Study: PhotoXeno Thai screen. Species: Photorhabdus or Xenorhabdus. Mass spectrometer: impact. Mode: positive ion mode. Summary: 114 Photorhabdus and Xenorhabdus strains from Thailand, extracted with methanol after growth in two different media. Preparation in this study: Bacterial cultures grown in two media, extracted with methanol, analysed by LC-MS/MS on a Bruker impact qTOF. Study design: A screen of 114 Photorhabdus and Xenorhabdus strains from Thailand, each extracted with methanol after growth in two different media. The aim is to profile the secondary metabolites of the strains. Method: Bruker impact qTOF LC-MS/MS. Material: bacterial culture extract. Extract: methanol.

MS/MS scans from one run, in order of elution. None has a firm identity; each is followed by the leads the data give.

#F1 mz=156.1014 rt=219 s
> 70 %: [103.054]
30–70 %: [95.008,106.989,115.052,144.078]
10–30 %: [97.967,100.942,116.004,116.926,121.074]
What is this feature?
Tentative composition C8H14NO2+. Much of the strong signal is not assigned to this ion.

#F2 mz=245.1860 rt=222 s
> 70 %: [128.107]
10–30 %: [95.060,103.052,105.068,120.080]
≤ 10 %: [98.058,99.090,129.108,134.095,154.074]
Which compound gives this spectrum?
By mass alone: 99.090 C5H11N2+. Tentative formulas, best first: C12H25N2O3+, score 0.09. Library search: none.

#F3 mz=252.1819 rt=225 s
> 70 %: [193.133 [C11H17N2O+ loss of CH5N3]]
30–70 %: [151.086 [C8H11N2O+ loss of C4H11N3]]
10–30 %: [121.075 [C7H9N2+ loss of C5H13N3O],150.078 [C6H8N5+ loss of C6H14O],194.137]
≤ 10 %: [122.083,123.054 [C6H7N2O+ loss of C6H15N3],123.090 [C7H11N2+ loss of C5H11N3O],149.071 [C8H9N2O+ loss of C4H13N3],177.102 [C10H13N2O+ loss of C2H9N3]]
Best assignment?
Likely formula C12H21N5O ([M+H]+, ion C12H22N5O+). This scan alone may not settle the call.
Chance of each structure for C12H21N5O [M+H]+: CC(C)C1C(=O)C(CCCNC(=N)N)=NC=C1N, p=0.15; CCC(C)c1ncc(CCCNC(=N)N)[nH]c1=O (in silico), p=0.06; Arglecin, CC(C)Cc1ncc(CCCNC(=N)N)[nH]c1=O, p=0.05; something else, p=0.74

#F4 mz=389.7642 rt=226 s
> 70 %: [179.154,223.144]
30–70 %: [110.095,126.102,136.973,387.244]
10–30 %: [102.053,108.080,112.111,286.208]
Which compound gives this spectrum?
By mass alone: 112.111 C7H14N+, 102.053 C4H8NO2+. Formula: undetermined. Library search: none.

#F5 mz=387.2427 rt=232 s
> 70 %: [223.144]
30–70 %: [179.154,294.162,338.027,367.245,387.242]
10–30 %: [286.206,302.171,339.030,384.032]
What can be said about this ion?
Formula: undetermined. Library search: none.

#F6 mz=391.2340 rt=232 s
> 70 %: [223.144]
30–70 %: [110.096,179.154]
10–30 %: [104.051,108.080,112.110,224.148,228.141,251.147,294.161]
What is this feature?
By mass alone: 112.110 C7H14N+. Formula: undetermined. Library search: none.

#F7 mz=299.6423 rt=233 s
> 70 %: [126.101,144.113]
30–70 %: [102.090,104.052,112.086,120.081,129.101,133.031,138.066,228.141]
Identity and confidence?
Formula: undetermined. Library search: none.

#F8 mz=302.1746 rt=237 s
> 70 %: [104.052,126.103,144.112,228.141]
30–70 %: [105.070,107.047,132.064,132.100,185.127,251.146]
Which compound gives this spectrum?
By mass alone: 132.064 C5H10NO3+, 105.070 C8H9+. Tentative formulas, best first: C15H28NO3S+, score 0.13. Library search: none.

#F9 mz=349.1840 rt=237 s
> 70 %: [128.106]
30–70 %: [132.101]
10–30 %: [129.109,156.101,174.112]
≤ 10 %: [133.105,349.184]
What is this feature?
Tentative formulas, best first: C17H25N4O4+, score 0.12. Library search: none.

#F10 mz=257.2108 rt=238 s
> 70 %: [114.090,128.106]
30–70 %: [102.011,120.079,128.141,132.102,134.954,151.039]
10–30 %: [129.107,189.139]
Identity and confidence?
Formula: undetermined. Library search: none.

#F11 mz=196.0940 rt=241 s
> 70 %: [98.059,107.049 [C7H7O+ loss of CH8NNaO2],154.074]
30–70 %: [98.095 [C6H12N+ loss of C2H3NaO3],110.095,120.081 [C8H10N+ loss of H5NaO3],124.111,135.092,141.139,169.134]
Identity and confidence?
Likely formula C8H15NO3 ([M+Na]+, ion C8H15NNaO3+). This ion alone may not settle the call.

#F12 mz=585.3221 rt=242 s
> 70 %: [576.810]
30–70 %: [227.139 [C11H19N2O3+],241.154 [C12H21N2O3+],302.170,312.190 [C15H26N3O4+],344.182,577.307,581.376,582.378,585.321 [precursor]]
Identity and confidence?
Composition C26H45N6O9+; not identified further. Likely class: Polypeptides. This scan alone may not settle the call.

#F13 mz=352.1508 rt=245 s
> 70 %: [147.091 [C9H11N2+],159.092 [C10H11N2+ loss of C6H11NO6],173.107 [C11H13N2+ loss of C5H9NO6]]
30–70 %: [173.071 [C10H9N2O+ loss of C6H13NO5],352.150 [precursor]]
10–30 %: [185.108 [C12H13N2+ loss of C4H9NO6],201.066 [C11H9N2O2+ loss of C5H13NO4],218.092 [C11H12N3O2+ loss of C5H10O4],291.135 [C15H19N2O4+ loss of CH3NO2],317.112 [C16H17N2O5+ loss of H2O + NH3]]
Annotation?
[M+H]+ of C16H21N3O6; best candidate, uncertain: Cc1cc2nc(C(N)=O)c(=O)n(CC(O)C(O)C(O)CO)c2cc1C.
Chance of each structure for C16H21N3O6 [M+H]+: Cc1cc2nc(C(N)=O)c(=O)n(CC(O)C(O)C(O)CO)c2cc1C, p=0.60; Cc1ccc2nc(C(N)=O)c(=O)n(CC(O)C(O)C(O)CO)c2c1C, p=0.08; something else, p=0.32

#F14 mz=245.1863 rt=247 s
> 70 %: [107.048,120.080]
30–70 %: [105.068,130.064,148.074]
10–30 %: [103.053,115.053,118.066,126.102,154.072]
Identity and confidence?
Formula: undetermined. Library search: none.

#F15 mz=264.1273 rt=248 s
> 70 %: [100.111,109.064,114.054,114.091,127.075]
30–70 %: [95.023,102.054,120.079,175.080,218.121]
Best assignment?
Losses from the precursor: CH2O2 to 218.121. By mass alone: 102.054 C4H8NO2+, 100.111 C6H14N+. Tentative formulas, best first: C11H22NO4S+, score 0.11. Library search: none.

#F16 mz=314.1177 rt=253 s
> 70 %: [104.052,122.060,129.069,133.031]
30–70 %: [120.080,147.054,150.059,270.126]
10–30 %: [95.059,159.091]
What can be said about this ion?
Losses from the precursor: CO2 to 270.126. Formula: undetermined. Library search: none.

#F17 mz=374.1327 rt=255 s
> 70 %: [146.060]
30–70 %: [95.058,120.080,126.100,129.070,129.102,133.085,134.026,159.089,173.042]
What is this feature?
Formula: undetermined. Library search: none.

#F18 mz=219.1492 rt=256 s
> 70 %: [103.053 [C8H7+ loss of C5H12N2O],131.048 [C9H7O+ loss of C4H12N2]]
10–30 %: [107.048 [C7H7O+ loss of C6H12N2]]
≤ 10 %: [104.056,105.044,119.073,120.079 [C8H10N+ loss of C5H9NO],132.052,148.075,202.123]
Annotation?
Likely formula C13H18N2O ([M+H]+, ion C13H19N2O+).

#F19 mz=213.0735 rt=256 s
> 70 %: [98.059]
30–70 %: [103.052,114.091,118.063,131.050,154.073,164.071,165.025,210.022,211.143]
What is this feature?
Formula: undetermined. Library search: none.

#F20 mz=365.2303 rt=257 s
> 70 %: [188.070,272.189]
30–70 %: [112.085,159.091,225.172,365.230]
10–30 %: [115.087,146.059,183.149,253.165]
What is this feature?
By mass alone: 115.087 C5H11N2O+. Formula: undetermined. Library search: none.

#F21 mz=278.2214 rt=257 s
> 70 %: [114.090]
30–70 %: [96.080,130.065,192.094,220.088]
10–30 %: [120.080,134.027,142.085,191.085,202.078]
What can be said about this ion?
Formula: undetermined. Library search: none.

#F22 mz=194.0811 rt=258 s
> 70 %: [103.053 [C8H7+ loss of C2H5NO3],107.048 [C7H7O+ loss of C3H5NO2],120.080 [C8H10N+ loss of C2H2O3]]
30–70 %: [98.059 [C5H8NO+ loss of C5H4O2],100.074,124.111,154.073]
10–30 %: [98.973,141.137,169.134]
Best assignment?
Likely formula C10H11NO3 ([M+H]+, ion C10H12NO3+).
Chance of each structure for C10H11NO3 [M+H]+: N-Formyl-phenylalanine, O=CNC(Cc1ccccc1)C(=O)O, p=0.25; something else, p=0.75

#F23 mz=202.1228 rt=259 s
> 70 %: [103.053 [C8H7+ loss of C5H9NO],131.048 [C9H7O+ loss of C4H9N]]
10–30 %: [97.064 [C6H9O+ loss of C7H7N],106.990,115.055 [C9H7+ loss of C4H9NO],119.068,130.065 [C9H8N+ loss of C4H8O],132.051,146.060 [C9H8NO+ loss of C4H8],153.069 [C12H9+ loss of CH7NO]]
Which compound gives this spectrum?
Tentative composition C13H16NO+.

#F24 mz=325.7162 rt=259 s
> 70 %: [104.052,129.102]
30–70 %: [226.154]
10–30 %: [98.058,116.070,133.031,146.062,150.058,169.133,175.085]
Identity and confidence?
By mass alone: 116.070 C5H10NO2+. Formula: undetermined. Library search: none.

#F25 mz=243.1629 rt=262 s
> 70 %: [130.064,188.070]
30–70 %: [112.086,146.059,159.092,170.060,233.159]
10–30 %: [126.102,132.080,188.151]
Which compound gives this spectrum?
Formula: undetermined. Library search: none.

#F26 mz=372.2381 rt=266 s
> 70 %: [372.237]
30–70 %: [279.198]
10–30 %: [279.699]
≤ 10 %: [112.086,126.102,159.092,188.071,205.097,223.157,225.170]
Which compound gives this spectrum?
Formula: undetermined. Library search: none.

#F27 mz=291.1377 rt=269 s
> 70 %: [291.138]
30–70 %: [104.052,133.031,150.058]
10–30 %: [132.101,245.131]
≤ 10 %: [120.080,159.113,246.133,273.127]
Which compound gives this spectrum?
Losses from the precursor: H2O to 273.127, CH2O2 to 245.131. Formula: undetermined. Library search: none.

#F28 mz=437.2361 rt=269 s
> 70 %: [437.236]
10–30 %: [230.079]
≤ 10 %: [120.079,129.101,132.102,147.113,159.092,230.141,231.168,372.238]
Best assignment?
Formula: undetermined. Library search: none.

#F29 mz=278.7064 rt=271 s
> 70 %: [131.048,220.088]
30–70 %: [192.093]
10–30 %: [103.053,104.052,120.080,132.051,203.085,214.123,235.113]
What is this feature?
Formula: undetermined. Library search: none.

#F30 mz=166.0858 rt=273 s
> 70 %: [103.053 [C8H7+ loss of CH5NO2],120.080 [C8H10N+ phenylalanine immonium]]
10–30 %: [104.056,105.068 [C8H9+ loss of CH3NO2]]
≤ 10 %: [95.050,102.047,105.044,106.072,107.047,121.083]
Identity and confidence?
[M+H]+ of C9H11NO2, probably Phenylalanine, NC(Cc1ccccc1)C(=O)O. Likely class: Carboxylic acids and derivatives.
Chance of each structure for C9H11NO2 [M+H]+: Phenylalanine, NC(Cc1ccccc1)C(=O)O, p=0.75; something else, p=0.25
